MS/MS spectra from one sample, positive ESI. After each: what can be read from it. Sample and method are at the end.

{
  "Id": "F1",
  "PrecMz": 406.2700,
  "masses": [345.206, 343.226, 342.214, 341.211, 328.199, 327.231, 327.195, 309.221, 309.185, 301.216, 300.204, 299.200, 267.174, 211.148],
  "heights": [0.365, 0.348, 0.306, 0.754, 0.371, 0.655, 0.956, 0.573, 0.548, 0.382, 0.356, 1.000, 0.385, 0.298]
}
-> Formula candidates: C22H36N3O4+, score 0.19. Retention 39.6 min.

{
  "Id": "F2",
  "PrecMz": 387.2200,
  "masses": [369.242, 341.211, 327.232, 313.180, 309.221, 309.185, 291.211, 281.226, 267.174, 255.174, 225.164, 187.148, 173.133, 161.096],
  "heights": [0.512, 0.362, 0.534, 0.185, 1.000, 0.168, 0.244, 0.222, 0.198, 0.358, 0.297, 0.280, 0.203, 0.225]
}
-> Fragments with one fitting formula: 173.133 C13H17+. Retention 39.8 min.

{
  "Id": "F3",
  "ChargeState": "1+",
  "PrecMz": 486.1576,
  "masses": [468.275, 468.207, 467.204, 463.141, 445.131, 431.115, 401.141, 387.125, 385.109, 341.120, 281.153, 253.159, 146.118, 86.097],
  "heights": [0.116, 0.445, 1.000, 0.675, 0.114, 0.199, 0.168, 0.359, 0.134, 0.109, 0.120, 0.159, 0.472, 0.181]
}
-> Fragments with one fitting formula: 86.097 C5H12N+. Commonly read as 86.097 (leucine or isoleucine immonium), though other structures fit. Retention 39.4 min.

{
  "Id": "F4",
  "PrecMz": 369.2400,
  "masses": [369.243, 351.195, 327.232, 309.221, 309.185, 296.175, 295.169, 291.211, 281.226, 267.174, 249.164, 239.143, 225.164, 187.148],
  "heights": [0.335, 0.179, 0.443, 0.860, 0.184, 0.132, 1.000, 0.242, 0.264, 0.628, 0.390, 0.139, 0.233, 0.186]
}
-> Likely calcium adduct ion: CaC16H38N2O3Na+. Estimated probability 0.50. Retention 39.9 min.

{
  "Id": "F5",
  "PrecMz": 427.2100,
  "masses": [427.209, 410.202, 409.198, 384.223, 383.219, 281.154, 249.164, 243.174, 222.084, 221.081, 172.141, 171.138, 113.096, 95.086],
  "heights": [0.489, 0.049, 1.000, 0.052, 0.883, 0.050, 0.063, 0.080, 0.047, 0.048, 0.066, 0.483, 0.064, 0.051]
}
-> Formula candidates: C23H32NaO6+, score 0.42. Fragments with one fitting formula: 113.096 C7H13O+, 95.086 C7H11+. Retention 39.6 min.

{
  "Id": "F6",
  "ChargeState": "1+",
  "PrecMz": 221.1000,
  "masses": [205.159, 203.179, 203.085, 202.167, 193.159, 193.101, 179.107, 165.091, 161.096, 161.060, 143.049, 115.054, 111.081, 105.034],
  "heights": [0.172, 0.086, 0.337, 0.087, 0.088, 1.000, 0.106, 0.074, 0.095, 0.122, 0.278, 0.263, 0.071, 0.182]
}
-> Fragments with one fitting formula: 115.054 C9H7+, 111.081 C7H11O+. Retention 40.0 min.

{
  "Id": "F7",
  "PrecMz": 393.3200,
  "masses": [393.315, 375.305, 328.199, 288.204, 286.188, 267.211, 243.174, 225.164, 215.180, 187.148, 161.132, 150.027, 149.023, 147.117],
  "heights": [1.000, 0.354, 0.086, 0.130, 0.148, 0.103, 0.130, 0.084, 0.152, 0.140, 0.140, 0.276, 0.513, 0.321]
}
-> Fragments with one fitting formula: 161.132 C12H17+, 147.117 C11H15+. Retention 39.9 min.

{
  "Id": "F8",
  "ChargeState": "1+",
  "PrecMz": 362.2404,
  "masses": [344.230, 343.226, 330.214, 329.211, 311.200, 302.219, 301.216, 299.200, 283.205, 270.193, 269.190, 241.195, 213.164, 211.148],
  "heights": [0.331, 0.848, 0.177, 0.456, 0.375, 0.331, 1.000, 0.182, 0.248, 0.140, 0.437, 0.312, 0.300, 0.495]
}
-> Unknown. Retention 39.7 min.

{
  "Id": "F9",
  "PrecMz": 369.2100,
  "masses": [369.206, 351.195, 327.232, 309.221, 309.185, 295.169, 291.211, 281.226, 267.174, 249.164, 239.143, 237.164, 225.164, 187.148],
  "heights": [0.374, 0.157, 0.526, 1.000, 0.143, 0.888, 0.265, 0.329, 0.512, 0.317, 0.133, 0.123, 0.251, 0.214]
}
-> No annotation. Retention 39.6 min.

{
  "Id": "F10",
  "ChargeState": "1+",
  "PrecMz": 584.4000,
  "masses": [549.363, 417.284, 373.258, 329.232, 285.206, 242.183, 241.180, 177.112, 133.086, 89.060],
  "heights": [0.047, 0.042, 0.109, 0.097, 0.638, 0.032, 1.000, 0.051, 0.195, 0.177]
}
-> Ion formula probably C28H58NO11+. Estimated probability 0.51. Retention 39.6 min.
Peaks: 241.180 C14H25O3+; 177.112 C8H17O4+; 133.086 C6H13O3+; 89.060 C4H9O2+

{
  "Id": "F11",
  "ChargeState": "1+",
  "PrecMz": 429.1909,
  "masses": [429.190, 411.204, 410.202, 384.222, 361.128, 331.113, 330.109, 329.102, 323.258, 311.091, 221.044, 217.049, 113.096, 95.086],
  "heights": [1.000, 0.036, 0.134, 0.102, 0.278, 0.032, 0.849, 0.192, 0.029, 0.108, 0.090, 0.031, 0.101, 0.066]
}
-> Ion formula probably C24H29O7+. Retention 39.6 min.

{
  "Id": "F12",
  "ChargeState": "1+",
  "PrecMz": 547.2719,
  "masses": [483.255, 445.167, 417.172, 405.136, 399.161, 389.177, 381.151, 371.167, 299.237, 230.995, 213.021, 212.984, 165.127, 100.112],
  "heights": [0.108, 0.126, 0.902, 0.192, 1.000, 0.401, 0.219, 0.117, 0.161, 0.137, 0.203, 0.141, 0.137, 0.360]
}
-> Fragments with one fitting formula: 100.112 C6H14N+. Retention 40.1 min.

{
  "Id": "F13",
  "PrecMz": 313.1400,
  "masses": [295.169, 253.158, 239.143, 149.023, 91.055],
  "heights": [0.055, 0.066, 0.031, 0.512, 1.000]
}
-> Formula candidates: C14H21N2O6+, score 0.21. Fragments with one fitting formula: 91.055 C7H7+. Commonly read as 91.055 (benzyl or tropylium), though other structures fit. Retention 39.5 min.

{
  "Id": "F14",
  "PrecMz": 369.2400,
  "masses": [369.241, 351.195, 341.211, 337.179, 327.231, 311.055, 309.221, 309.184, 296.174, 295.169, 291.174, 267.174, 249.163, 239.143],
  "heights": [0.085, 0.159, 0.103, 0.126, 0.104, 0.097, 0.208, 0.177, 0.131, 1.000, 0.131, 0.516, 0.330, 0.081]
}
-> Likely calcium adduct ion: CaC16H38N2O3Na+. Estimated probability 0.50. Retention 39.3 min.

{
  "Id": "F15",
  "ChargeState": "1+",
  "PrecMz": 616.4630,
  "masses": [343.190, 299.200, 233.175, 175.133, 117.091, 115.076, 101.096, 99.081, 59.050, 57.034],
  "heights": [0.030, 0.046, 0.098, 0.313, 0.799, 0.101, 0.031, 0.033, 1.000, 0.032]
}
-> Likely PPG (10), CC(O)COC(C)COC(C)COC(C)COC(C)COC(C)COC(C)COC(C)COC(C)COC(C)CO (C30H62O11, [M+NH4]+). Estimated probability 0.81. Retention 39.3 min.
Peaks: 299.200 C20H27O2+; 233.175 C12H25O4+; 175.133 C9H19O3+; 117.091 C6H13O2+; 115.076 C6H11O2+; 59.050 C3H7O+
Chance of each structure for C30H62O11 [M+NH4]+: PPG (10), CC(O)COC(C)COC(C)COC(C)COC(C)COC(C)COC(C)COC(C)COC(C)COC(C)CO 0.81; CC(O)COC(C)COC(C)COC(C)COC(C)COCC(C)OCC(C)OCC(C)OCC(C)OCC(C)O 0.06; other 0.13

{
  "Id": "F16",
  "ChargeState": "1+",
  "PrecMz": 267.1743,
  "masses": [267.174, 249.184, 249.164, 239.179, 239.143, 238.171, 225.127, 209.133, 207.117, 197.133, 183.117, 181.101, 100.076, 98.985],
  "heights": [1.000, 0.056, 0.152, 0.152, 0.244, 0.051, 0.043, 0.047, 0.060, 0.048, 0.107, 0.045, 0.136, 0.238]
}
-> Ion formula probably C19H23O+. Estimated probability 0.77. Retention 39.3 min.
Peaks: 267.174 C19H23O+ (precursor); 249.164 C19H21+ (H2O lost); 239.179 C18H23+ (CO lost); 239.143 C17H19O+ (C2H4 lost); 225.127 C16H17O+ (C3H6 lost); 209.133 C16H17+ (C3H6O lost); 207.117 C16H15+ (C3H8O lost); 197.133 C15H17+ (C4H6O lost); 183.117 C14H15+ (C5H8O lost); 181.101 C14H13+ (C5H10O lost)

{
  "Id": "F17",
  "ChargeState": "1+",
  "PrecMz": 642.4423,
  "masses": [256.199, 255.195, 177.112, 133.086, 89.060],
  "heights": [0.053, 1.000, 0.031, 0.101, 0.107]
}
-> Ion C31H64NO12+, likely [M+NH4]+ of C31H60O12; structure open. Estimated probability 0.78. Retention 39.6 min.
Peaks: 255.195 C15H27O3+; 133.086 C6H13O3+; 89.060 C4H9O2+

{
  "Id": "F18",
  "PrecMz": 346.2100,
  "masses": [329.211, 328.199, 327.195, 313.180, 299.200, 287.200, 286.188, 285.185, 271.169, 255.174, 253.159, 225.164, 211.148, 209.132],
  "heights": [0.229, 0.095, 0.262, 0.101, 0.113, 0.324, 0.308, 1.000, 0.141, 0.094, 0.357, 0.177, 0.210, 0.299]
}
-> Ion formula probably C21H29O4+. The selected precursor is its M+1 isotope peak. Estimated probability 0.65. Retention 39.6 min.

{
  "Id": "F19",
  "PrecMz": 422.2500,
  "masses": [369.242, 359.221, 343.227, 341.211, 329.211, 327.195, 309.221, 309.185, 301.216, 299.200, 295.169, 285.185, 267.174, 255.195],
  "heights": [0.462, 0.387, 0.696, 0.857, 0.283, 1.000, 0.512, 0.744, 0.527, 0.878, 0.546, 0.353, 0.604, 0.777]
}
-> No annotation. Retention 39.5 min.

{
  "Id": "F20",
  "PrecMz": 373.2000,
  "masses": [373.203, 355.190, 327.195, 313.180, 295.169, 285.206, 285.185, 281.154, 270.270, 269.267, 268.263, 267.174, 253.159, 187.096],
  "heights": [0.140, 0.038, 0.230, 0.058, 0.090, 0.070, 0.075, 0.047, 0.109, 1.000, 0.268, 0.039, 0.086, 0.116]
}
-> Ion C22H29O5+, likely [M+H]+ of C22H28O5; structure open. Much of the strong signal is not assigned to this ion. Retention 40.0 min.

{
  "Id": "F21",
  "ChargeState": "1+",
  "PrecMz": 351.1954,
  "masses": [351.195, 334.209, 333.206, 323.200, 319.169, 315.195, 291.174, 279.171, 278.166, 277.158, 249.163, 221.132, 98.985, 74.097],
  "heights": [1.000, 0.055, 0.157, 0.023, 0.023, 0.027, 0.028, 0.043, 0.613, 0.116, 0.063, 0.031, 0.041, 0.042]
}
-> Ion formula probably C23H27O3+. Estimated probability 0.53. Retention 39.4 min.
Peaks: 351.195 C23H27O3+ (precursor); 291.174 C21H23O+ (C2H4O2 lost); 278.166 C20H22O+•; 277.158 C20H21O+ (C3H6O2 lost); 249.163 C19H21+; 221.132 C17H17+

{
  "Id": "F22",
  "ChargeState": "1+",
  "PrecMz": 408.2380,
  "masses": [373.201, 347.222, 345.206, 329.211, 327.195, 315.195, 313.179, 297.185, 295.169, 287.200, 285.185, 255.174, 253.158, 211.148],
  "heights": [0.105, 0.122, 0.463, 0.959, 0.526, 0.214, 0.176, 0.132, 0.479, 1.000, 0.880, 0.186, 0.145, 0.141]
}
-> Ion C22H34NO6+, likely [M+NH4]+ of C22H30O6; structure open. Estimated probability 0.93. Retention 39.5 min.
Peaks: 373.201 C22H29O5+ (H2O + NH3 lost); 347.222 C21H31O4+ (CH3NO2 lost); 345.206 C21H29O4+ (CH5NO2 lost); 329.211 C21H29O3+ (CH5NO3 lost); 327.195 C21H27O3+ (CH7NO3 lost); 315.195 C20H27O3+ (C2H7NO3 lost); 297.185 C20H25O2+; 295.169 C20H23O2+; 285.185 C19H25O2+; 255.174 C18H23O+; 211.148 C16H19+

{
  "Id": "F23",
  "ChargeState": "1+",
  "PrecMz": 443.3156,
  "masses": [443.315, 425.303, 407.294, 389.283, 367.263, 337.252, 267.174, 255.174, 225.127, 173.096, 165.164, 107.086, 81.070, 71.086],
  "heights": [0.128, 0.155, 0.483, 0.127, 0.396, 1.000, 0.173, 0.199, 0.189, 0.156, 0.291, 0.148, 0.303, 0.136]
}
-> The ion is C28H43O4+. Estimated probability 0.99. Retention 40.1 min.
Peaks: 443.315 C28H43O4+ (precursor); 367.263 C25H35O2+ (C3H8O2 lost); 267.174 C19H23O+; 255.174 C18H23O+; 225.127 C16H17O+; 173.096 C12H13O+; 165.164 C12H21+; 107.086 C8H11+; 81.070 C6H9+; 71.086 C5H11+

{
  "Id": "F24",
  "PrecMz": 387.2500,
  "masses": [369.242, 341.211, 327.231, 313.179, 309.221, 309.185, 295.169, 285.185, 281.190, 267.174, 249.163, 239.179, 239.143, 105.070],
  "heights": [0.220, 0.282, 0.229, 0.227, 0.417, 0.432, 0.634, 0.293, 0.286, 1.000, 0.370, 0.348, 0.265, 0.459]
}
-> Fragments with one fitting formula: 105.070 C8H9+. Retention 39.3 min.

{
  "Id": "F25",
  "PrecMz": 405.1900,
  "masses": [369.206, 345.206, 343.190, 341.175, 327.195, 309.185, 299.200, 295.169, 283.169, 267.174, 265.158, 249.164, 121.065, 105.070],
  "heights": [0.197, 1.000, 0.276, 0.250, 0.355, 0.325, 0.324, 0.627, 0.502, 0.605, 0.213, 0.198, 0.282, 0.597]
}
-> Ion formula probably C22H29O7+. Estimated probability 0.65. Retention 39.2 min.
Peaks: 343.190 C21H27O4+ (CH2O3 lost); 341.175 C21H25O4+ (CH2O2 + H2O lost); 327.195 C21H27O3+ (CH2O4 lost); 309.185 C21H25O2+ (CH4O5 lost); 299.200 C20H27O2+; 283.169 C19H23O2+; 267.174 C19H23O+; 265.158 C19H21O+; 249.164 C19H21+; 121.065 C8H9O+; 105.070 C8H9+

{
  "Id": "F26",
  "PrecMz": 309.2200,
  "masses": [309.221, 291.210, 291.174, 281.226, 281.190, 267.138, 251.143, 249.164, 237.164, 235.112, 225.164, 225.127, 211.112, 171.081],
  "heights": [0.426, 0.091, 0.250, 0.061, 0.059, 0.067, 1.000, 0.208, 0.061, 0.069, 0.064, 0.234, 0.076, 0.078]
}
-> Likely calcium adduct ion: CaC16H33N2O+. Estimated probability 0.54. Retention 39.8 min.

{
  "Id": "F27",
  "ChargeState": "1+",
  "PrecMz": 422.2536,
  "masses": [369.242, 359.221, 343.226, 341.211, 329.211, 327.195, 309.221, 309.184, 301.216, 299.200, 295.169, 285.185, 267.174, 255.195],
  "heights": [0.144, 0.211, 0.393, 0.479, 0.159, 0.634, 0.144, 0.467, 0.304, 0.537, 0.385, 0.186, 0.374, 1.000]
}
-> Ion C23H36NO6+, likely [M+NH4]+ of C23H32O6; structure open. Retention 40.1 min.

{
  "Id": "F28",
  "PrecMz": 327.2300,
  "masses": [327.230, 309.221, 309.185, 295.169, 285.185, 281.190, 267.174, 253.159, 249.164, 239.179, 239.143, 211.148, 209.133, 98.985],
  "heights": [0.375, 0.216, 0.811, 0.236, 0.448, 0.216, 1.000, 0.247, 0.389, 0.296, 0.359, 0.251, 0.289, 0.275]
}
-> Mass differences fit H2O to 309.221, C3H6 to 285.185, C2H6O to 281.190. Retention 39.8 min.

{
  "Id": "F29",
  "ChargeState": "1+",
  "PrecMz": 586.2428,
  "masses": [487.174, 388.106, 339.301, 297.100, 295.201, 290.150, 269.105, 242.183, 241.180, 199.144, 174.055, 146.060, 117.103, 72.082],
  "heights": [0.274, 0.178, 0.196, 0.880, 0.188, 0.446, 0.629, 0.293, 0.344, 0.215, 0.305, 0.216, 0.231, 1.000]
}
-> Formula candidates: C26H40N3O10S+, score 0.24. Fragments with one fitting formula: 117.103 C5H13N2O+, 72.082 C4H10N+. Retention 39.5 min.

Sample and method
Source: Aspergillus nidulans
Mass spectrometer: Q Exactive
Study design: Aspergillus nidulans wild type is compared with a strain in which the histone deacetylase RpdA is knocked down, to see how HDAC loss changes the secondary metabolome. Three biological replicates of each strain were extracted with organic solvent.
Preparation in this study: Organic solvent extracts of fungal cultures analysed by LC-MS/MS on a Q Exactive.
Sample metadata: strain: FGSC A4; extract: organic solvent extract; genotype: wild type
Dataset: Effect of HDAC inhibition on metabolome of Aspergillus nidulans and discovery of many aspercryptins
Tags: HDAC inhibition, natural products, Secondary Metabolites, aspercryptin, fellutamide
